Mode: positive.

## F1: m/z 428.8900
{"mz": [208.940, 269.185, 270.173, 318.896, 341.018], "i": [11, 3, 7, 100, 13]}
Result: Ion formula C9H16Cl6O4P+; adduct and structure open. A better scan would help confirm this. It comes off at 148 s.

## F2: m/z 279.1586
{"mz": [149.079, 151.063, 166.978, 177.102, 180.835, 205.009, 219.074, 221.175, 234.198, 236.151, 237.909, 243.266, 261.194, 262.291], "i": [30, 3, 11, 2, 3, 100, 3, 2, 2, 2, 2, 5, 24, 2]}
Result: Ion formula probably C16H23O4+. A better scan would help confirm this. Some main peaks are unassigned, so the spectrum may be mixed. It comes off at 153 s.

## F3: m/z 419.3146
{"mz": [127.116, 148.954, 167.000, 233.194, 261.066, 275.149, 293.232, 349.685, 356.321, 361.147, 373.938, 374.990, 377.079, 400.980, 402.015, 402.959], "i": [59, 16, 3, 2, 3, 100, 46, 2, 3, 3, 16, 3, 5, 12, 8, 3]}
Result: Ion formula probably C26H43O4+. A better scan would help confirm this. Some main peaks are unassigned, so the spectrum may be mixed. It comes off at 155 s.

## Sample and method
Sample origin: Mus musculus
Instrument: LTQ Orbitrap Velos
Material: brain cortex
Extract: MPLEx chloroform/methanol, lipid phase
Method: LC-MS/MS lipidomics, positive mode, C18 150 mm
Strain: C57BL/6J
Treatment: wild-type West Nile virus
Time: 2 days
Data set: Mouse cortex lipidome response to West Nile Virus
Tags: omics, lipidomics, WNV
